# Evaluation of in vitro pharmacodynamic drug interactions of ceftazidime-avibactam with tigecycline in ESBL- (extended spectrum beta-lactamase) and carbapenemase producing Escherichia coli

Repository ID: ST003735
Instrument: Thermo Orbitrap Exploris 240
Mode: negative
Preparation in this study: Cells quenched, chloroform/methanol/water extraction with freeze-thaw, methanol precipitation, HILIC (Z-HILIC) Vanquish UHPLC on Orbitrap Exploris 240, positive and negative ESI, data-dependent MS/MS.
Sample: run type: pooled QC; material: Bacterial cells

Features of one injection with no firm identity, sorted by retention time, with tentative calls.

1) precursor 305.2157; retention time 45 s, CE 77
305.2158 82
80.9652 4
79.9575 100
[M-H]- of C16H34O3S; probably 1-Hexadecanesulfonic acid, CCCCCCCCCCCCCCCCS(=O)(=O)O or a near isomer. Likely class: Organic sulfonic acids and derivatives.
Ranked candidates for C16H34O3S [M-H]-: 1-Hexadecanesulfonic acid, CCCCCCCCCCCCCCCCS(=O)(=O)O, p=0.80 | none of these, p=0.20
Fragment ions: 80.9652 HO3S- | 305.2158 C16H33O3S- (precursor)

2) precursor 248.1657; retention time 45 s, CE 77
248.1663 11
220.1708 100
Ion formula probably C15H22NO2-. A better scan would help confirm this.
Fragment ions: 220.1708 C14H22NO- (CO lost) | 248.1663 C15H22NO2- (precursor)

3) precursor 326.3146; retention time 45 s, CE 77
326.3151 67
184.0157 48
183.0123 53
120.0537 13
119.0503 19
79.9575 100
Ion formula probably C21H41O2-. What was isolated is the M+1 isotope of that ion. The spectrum may be mixed.

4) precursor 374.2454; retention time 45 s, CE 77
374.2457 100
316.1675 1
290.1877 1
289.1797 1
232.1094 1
Tentatively CC(C)(C)C(=O)Nc1cc(NC(=O)C(C)(C)C)cc(NC(=O)C(C)(C)C)c1 (C21H33N3O3, [M-H]-). Likely class: Benzene and substituted derivatives.
Ranked candidates for C21H33N3O3 [M-H]-: CC(C)(C)C(=O)Nc1cc(NC(=O)C(C)(C)C)cc(NC(=O)C(C)(C)C)c1, p=0.55 | none of these, p=0.45
Fragment ions: 232.1094 C12H14N3O2- (C9H18O lost) | 289.1797 C16H23N3O2-• | 290.1877 C16H24N3O2- (C5H8O lost) | 316.1675 C17H22N3O3- (C4H10 lost) | 374.2457 C21H32N3O3- (precursor)

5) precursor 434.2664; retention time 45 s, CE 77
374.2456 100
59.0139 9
Likely formula C21H33N3O3 ([M+CH3COO]-, ion C23H36N3O5-). Likely class: Benzene and substituted derivatives.
Ranked candidates for C21H33N3O3 [M+CH3COO]-: CC(C)(C)C(=O)Nc1cc(NC(=O)C(C)(C)C)cc(NC(=O)C(C)(C)C)c1, p=0.49 | N-[3,5-bis(3-methylbutanoylamino)phenyl]-3-methylbutanamide, CC(C)CC(=O)Nc1cc(NC(=O)CC(C)C)cc(NC(=O)CC(C)C)c1, p=0.04 | none of these, p=0.47
Fragment ions: 59.0139 C2H3O2- | 374.2456 C21H32N3O3- (C2H4O2 lost)

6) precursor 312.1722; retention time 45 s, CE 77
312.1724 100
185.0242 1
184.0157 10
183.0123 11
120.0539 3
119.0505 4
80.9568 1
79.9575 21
Likely formula C17H28O3S ([M-H]-, ion C17H27O3S-). Likely class: Benzene and substituted derivatives. What was isolated is the M+1 isotope of that ion.

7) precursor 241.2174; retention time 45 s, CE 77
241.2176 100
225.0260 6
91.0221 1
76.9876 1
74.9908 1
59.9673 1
Ion formula probably C15H29O2-.

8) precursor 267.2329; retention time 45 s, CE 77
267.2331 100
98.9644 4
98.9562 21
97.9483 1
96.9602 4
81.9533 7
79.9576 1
Ion formula C17H31O2-; adduct and structure open. Possibly formed in the source.

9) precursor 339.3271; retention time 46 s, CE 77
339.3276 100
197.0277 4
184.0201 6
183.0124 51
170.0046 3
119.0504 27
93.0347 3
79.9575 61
Ion formula probably C22H43O2-. Possibly formed in the source. The spectrum may be mixed.

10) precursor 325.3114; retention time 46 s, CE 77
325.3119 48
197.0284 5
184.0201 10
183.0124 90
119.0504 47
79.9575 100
Ion formula probably C21H41O2-. The spectrum may be mixed.

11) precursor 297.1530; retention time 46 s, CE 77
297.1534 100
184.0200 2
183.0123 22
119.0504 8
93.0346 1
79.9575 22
[M-H]- of C16H26O3S; a weak lead is 4-decan-3-ylbenzenesulfonic acid, CCCCCCCC(CC)c1ccc(S(=O)(=O)O)cc1 or something close to it. Likely class: Benzene and substituted derivatives.
Ranked candidates for C16H26O3S [M-H]-: 4-decan-3-ylbenzenesulfonic acid, CCCCCCCC(CC)c1ccc(S(=O)(=O)O)cc1, p=0.26 | 4-decan-5-ylbenzenesulfonic acid, CCCCCC(CCCC)c1ccc(S(=O)(=O)O)cc1, p=0.13 | C10-LAS, CCCCCCC(CCC)c1ccc(S(=O)(=O)O)cc1, p=0.10 | 4-decan-2-ylbenzenesulfonic acid, CCCCCCCCC(C)c1ccc(S(=O)(=O)O)cc1, p=0.09 | none of these, p=0.42
Fragment ions: 93.0346 C6H5O- | 119.0504 C8H7O- (C8H18O2S lost) | 183.0123 C8H7O3S- (C8H18 lost) | 184.0200 C8H8O3S-• | 297.1534 C16H25O3S- (precursor)

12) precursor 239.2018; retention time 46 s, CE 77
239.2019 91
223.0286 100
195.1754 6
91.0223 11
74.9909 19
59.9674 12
Ion formula C15H27O2-; adduct and structure open. Some main peaks are unassigned, so the spectrum may be mixed.

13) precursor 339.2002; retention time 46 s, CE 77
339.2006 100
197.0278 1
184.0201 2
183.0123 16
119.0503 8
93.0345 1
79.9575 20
Probably not a sample metabolite as such: calcium adduct ion, CaC13H35N2O3S-.

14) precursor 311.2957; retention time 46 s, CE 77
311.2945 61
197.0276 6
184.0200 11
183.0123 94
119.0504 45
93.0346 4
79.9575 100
Likely formula C20H40O2 ([M-H]-, ion C20H39O2-). The spectrum may be mixed.

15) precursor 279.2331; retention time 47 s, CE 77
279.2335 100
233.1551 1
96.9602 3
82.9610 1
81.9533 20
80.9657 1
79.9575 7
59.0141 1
Ion formula probably C18H31O2-.

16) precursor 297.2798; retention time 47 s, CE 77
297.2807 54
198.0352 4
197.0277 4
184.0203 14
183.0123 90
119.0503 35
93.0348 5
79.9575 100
Ion formula C19H37O2-; adduct and structure open. The spectrum may be mixed.

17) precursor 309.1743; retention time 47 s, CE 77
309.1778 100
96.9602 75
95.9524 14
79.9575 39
Ranked ion formulas (unconfirmed): C14H29O5S-, score 0.87. If right, neutral C14H30O5S, [M-H]-. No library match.

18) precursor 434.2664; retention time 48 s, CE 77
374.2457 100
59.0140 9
Likely formula C21H33N3O3 ([M+CH3COO]-, ion C23H36N3O5-). Likely class: Benzene and substituted derivatives.
Ranked candidates for C21H33N3O3 [M+CH3COO]-: CC(C)(C)C(=O)Nc1cc(NC(=O)C(C)(C)C)cc(NC(=O)C(C)(C)C)c1, p=0.49 | N-[3,5-bis(3-methylbutanoylamino)phenyl]-3-methylbutanamide, CC(C)CC(=O)Nc1cc(NC(=O)CC(C)C)cc(NC(=O)CC(C)C)c1, p=0.04 | none of these, p=0.47
Fragment ions: 59.0140 C2H3O2- | 374.2457 C21H32N3O3- (C2H4O2 lost)

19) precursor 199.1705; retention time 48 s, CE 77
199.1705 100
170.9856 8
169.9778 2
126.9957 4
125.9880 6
Ion formula C12H23O2-; adduct and structure open.

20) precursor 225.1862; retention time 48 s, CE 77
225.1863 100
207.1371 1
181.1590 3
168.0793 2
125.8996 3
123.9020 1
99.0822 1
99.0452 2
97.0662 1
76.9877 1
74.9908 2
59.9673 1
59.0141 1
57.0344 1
Ion formula C14H25O2-; adduct and structure open. Possibly formed in the source.

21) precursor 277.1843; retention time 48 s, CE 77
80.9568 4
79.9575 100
Ion formula probably C14H29O3S-.
Ranked candidates for C14H30O3S [M-H]-: tetradecane-1-sulfonic acid, CCCCCCCCCCCCCCS(=O)(=O)O, p=0.13 | none of these, p=0.87

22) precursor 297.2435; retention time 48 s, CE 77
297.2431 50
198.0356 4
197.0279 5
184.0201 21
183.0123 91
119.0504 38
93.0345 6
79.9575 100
Likely formula C18H34O3 ([M-H]-, ion C18H33O3-). The spectrum may be mixed.

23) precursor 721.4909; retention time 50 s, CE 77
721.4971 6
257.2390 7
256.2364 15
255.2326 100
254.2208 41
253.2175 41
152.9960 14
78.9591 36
Ion formula probably C38H72O10P-.

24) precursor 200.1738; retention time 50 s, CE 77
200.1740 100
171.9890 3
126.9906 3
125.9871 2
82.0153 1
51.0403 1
Ion formula C12H23O2-; adduct and structure open. What was isolated is the M+1 isotope of that ion.

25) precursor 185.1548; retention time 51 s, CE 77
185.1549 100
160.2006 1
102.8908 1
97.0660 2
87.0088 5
Likely formula C11H22O2 ([M-H]-, ion C11H21O2-).

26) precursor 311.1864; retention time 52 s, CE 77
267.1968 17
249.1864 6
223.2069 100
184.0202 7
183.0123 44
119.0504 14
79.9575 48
Likely formula C17H28O5 ([M-H]-, ion C17H27O5-). The spectrum may be mixed.
Ranked candidates for C17H28O5 [M-H]-: 11-(2-hydroxy-3,4-dimethyl-5-oxofuran-2-yl)undecanoic acid, CC1=C(C)C(O)(CCCCCCCCCCC(=O)O)OC1=O, p=0.19 | COC(C)(C)CCCC(C)CC=C(C(=O)O)C(C)=CC(=O)O, p=0.15 | 5-oxo-2-(1-oxododecan-2-yl)oxolane-2-carboxylic acid, CCCCCCCCCCC(C=O)C1(C(=O)O)CCC(=O)O1, p=0.03 | none of these, p=0.63
Fragment ions: 119.0504 C8H7O- (C9H20O4 lost) | 223.2069 C15H27O- (C2O4 lost) | 249.1864 C16H25O2- (CH2O3 lost) | 267.1968 C16H27O3- (CO2 lost)

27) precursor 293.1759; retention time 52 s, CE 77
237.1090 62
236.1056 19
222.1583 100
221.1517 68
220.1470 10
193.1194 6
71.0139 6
Likely formula C17H26O4 ([M-H]-, ion C17H25O4-). Some main peaks are unassigned, so the spectrum may be mixed.

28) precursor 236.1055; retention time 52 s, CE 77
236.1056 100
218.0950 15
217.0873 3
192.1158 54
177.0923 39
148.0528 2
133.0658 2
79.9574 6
Mass differences fit H2O to 218.0950, CO2 to 192.1158. Ranked ion formulas (unconfirmed): C9H19NO4P-, score 0.16. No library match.

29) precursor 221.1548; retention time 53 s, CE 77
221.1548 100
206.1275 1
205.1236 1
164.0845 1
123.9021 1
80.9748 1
Ion formula C14H21O2-; adduct and structure open. Possibly formed in the source.
